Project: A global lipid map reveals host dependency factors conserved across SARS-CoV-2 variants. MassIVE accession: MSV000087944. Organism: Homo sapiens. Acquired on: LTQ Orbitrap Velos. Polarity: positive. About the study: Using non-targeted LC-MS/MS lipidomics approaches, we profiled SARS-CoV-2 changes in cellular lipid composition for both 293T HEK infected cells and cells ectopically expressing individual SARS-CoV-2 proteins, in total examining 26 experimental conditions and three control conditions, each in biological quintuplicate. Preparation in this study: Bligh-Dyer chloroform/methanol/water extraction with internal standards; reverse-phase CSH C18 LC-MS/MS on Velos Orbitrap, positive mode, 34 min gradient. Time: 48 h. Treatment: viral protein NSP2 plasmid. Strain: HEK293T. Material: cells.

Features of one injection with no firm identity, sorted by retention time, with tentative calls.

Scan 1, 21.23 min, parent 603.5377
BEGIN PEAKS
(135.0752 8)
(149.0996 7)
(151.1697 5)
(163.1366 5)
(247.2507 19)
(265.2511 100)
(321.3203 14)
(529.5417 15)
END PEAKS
Ion formula probably C39H71O4+.

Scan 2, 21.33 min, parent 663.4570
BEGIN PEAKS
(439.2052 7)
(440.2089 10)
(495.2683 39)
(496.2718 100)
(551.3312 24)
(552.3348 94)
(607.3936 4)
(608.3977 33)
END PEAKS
Likely Tris(2,4-di-tert-butylphenyl)phosphate, CC(C)(C)c1ccc(OP(=O)(Oc2ccc(C(C)(C)C)cc2C(C)(C)C)Oc2ccc(C(C)(C)C)cc2C(C)(C)C)c(C(C)(C)C)c1 (C42H63O4P, [M+H]+).

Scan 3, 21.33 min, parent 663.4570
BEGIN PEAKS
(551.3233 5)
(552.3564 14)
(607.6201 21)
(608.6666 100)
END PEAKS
The ion is C42H64O4P+. A better scan would help confirm this. Some main peaks are unassigned, so the spectrum may be mixed.

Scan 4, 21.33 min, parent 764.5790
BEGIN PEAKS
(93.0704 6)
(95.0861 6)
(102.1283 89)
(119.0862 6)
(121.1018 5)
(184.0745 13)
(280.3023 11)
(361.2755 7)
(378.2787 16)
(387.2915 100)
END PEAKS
Small ions: 119.0862 C9H11+, 102.1283 C6H16N+, 95.0861 C7H11+, 93.0704 C7H9+. No formula scored well. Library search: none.

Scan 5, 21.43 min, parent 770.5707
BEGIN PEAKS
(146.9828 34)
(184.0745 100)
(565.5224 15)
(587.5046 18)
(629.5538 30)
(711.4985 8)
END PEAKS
Ion formula probably C43H81NO8P+. A better scan would help confirm this. Confidence 0.83.
Peaks: m/z 184.0745 C5H15NO4P+ | m/z 565.5224 C36H69O4+ | m/z 587.5046 C38H67O4+ loss of C5H14NO4P | m/z 629.5538 C41H73O4+ loss of C2H8NO4P | m/z 711.4985 C40H72O8P+ loss of C3H9N

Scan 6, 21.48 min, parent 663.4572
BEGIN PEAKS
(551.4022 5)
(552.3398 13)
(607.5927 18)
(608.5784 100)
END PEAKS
The ion is C42H64O4P+. A better scan would help confirm this. Some main peaks are unassigned, so the spectrum may be mixed.

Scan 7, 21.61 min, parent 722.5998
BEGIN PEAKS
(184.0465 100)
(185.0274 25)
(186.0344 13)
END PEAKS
Formula candidates: C40H84NO7S+, score 0.43. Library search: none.

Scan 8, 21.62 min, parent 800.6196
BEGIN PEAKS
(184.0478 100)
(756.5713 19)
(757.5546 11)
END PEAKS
Ion formula probably C45H87NO8P+.

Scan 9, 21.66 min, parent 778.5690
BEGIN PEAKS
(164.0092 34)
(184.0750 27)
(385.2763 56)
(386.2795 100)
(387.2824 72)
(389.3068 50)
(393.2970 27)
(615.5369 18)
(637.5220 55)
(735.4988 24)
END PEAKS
Ion formula probably C45H79NO7P+. The selected precursor is its M+2 isotope peak. Confidence 0.52.

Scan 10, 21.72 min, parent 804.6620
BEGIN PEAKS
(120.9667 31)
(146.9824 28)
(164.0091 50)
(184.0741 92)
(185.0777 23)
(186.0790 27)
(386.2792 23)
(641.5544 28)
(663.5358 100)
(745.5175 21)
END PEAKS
No formula scored well. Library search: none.

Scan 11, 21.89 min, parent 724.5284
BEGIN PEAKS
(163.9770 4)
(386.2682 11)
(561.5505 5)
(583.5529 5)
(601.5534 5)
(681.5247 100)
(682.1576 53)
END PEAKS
Likely formula C39H76NO7P ([M+Na]+, ion C39H76NNaO7P+). A better scan would help confirm this. Confidence 0.88.
Peaks: m/z 681.5247 C38H75NaO6P+ loss of HNCO

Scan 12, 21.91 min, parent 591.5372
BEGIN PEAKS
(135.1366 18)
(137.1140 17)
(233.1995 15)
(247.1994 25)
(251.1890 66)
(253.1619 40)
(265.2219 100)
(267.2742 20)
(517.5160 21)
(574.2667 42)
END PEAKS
Ion formula probably C38H71O4+. A better scan would help confirm this. Some main peaks are unassigned, so the spectrum may be mixed.

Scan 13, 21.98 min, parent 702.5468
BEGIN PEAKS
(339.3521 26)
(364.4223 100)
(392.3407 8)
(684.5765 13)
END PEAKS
Ion formula probably C39H77NO7P+. Some main peaks are unassigned, so the spectrum may be mixed.

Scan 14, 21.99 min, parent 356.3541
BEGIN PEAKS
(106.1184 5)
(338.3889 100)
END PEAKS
The ion is C22H46NO2+. Some main peaks are unassigned, so the spectrum may be mixed.

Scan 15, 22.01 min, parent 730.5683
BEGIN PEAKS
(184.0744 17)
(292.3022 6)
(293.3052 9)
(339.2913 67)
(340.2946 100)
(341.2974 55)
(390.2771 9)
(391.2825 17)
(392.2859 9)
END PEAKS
Ion formula probably C41H79NO7P+. The selected precursor is its M+2 isotope peak. Confidence 0.61.

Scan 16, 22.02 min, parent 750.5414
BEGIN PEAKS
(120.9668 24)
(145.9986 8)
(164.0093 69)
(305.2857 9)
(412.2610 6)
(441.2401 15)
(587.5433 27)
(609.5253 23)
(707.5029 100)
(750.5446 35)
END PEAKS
No formula scored well. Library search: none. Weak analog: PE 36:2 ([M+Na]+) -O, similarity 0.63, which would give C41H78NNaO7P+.

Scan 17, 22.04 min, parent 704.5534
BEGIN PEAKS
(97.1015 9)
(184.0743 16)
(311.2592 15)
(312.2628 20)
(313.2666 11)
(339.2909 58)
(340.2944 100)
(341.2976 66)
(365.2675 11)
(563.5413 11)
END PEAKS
Small ions: 97.1015 C7H13+. No formula scored well. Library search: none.

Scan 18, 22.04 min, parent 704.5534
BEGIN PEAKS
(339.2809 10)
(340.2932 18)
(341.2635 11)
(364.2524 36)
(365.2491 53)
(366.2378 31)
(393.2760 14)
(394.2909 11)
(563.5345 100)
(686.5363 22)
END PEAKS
Ion formula probably C39H77NO7P+. The selected precursor is its M+2 isotope peak. Confidence 0.50.

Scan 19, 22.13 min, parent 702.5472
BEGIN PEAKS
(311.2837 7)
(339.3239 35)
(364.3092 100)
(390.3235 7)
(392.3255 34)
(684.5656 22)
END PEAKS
The ion is C39H77NO7P+. A better scan would help confirm this.

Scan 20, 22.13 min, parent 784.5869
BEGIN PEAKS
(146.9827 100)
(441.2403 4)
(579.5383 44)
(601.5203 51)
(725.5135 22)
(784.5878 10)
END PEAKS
Ion formula probably C42H84NNaO8P+. Confidence 0.63.
Peaks: m/z 146.9827 C2H5NaO4P+ | m/z 441.2403 C21H39NaO6P+ | m/z 579.5383 C37H71O4+ | m/z 725.5135 C39H75NaO8P+ loss of C3H9N | m/z 784.5878 C42H84NNaO8P+ precursor

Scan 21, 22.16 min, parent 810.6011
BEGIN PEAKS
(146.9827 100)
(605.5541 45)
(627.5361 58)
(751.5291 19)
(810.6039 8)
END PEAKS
The ion is C44H86NNaO8P+. A better scan would help confirm this. Confidence 0.92.
Peaks: m/z 146.9827 C2H5NaO4P+ | m/z 605.5541 C39H73O4+ | m/z 751.5291 C41H77NaO8P+ loss of C3H9N | m/z 810.6039 C44H86NNaO8P+ precursor

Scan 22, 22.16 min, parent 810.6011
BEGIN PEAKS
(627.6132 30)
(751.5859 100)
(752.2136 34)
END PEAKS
The ion is C44H86NNaO8P+. A better scan would help confirm this.

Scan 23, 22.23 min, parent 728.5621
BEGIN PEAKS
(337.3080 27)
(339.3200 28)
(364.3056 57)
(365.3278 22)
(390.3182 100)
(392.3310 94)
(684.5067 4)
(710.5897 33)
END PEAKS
Ion formula probably C41H79NO7P+. A better scan would help confirm this. Confidence 0.77.
Peaks: m/z 390.3182 C28H40N+ | m/z 392.3310 C21H47NO3P+

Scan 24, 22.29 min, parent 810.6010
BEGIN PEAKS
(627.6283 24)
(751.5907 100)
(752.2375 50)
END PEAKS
Ion formula probably C44H86NNaO8P+. A better scan would help confirm this. Confidence 0.85.

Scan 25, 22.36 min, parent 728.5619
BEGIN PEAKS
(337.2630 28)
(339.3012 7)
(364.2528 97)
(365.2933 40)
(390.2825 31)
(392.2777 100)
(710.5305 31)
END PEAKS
Ion formula probably C41H79NO7P+.

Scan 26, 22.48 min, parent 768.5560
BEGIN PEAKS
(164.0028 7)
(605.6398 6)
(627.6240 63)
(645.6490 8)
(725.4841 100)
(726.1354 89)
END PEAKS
The ion is C41H80NNaO8P+. A better scan would help confirm this. Some main peaks are unassigned, so the spectrum may be mixed.

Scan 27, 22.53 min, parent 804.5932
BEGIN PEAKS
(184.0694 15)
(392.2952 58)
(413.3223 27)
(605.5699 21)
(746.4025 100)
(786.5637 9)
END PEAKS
Ion formula probably C47H83NO7P+.

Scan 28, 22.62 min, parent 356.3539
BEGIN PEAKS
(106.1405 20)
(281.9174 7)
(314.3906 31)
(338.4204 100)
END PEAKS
Ion formula probably C22H46NO2+. Some main peaks are unassigned, so the spectrum may be mixed.

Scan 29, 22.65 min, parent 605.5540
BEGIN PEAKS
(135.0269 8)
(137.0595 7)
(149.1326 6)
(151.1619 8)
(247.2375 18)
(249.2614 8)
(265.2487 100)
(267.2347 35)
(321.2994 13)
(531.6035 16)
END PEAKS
Ion formula probably C39H73O4+. Some main peaks are unassigned, so the spectrum may be mixed.

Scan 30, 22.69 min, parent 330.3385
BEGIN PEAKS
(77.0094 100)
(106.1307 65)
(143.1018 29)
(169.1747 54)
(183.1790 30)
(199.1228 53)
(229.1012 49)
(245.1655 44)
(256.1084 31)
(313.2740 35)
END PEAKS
Ion formula probably C20H44NO2+. Some main peaks are unassigned, so the spectrum may be mixed.

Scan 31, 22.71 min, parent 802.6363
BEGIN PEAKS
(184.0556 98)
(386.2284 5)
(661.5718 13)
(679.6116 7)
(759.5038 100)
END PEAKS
Ion formula probably C45H89NO8P+. Some main peaks are unassigned, so the spectrum may be mixed.

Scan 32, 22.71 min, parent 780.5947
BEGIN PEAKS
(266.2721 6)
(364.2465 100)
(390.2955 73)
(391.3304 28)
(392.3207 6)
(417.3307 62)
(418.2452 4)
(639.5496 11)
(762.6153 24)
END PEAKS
Ion formula probably C45H83NO7P+.

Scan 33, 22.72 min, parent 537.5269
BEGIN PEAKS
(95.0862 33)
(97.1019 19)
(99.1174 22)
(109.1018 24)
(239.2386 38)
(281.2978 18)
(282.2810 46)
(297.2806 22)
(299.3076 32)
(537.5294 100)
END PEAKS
Small ions: 109.1018 C8H13+, 99.1174 C7H15+, 97.1019 C7H13+, 95.0862 C7H11+. No formula scored well. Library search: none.

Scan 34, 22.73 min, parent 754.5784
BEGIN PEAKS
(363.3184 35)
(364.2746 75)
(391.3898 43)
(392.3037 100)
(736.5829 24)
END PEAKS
Ion formula probably C43H81NO7P+.
